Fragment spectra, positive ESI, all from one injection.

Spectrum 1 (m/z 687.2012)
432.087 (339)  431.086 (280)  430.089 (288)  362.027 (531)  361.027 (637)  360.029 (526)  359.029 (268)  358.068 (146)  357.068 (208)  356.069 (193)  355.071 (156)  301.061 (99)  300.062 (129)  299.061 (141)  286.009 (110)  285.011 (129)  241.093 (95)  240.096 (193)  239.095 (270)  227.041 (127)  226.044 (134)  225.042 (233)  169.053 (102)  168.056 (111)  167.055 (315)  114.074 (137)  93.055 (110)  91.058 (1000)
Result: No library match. No formula scored well. Small ions: 93.055 C3H9O3+. Retention 11.9 min.

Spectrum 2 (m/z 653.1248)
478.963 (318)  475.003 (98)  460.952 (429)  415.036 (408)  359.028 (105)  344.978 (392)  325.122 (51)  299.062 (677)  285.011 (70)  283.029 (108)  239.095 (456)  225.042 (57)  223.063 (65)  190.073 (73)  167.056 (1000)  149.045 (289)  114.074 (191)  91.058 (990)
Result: Reads as siloxane background ion. Retention 12.0 min.

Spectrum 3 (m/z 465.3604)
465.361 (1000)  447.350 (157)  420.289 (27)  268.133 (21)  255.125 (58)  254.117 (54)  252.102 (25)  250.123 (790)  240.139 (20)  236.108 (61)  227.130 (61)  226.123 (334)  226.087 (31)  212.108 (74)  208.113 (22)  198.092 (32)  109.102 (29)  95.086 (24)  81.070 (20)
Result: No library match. Formula candidates: C27H50N2O2P+ 0.19. Losses from the precursor: H2O to 447.350. Retention 12.1 min.

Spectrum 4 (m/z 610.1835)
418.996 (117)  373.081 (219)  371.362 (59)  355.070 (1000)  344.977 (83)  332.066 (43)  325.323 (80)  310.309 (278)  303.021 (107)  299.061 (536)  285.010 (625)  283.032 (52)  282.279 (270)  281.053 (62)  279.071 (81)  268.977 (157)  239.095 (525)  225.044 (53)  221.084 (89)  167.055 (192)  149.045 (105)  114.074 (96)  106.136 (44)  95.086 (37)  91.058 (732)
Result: Reads as siloxane background ion. Retention 13.0 min.

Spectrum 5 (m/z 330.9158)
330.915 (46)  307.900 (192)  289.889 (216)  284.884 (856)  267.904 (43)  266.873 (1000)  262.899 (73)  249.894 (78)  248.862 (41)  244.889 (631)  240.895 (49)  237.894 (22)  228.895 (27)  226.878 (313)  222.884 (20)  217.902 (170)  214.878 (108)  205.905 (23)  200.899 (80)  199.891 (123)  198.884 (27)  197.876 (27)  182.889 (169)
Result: Reads as inorganic or metal-containing ion. Retention 13.1 min.

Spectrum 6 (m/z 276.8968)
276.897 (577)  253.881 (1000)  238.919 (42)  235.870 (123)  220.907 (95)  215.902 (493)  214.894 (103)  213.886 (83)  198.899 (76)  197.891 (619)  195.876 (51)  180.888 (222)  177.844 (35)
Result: Reads as inorganic or metal-containing ion. Retention 13.3 min.

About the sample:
Source given for the study: environmental samples
Instrument: Q Exactive
Preparation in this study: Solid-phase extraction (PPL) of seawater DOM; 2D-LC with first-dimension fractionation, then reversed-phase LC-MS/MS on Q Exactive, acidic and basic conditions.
Setting: surface seawater, pier
Method: acidic mobile phase
Material: seawater dissolved organic matter
Dataset: 2D-DOM I
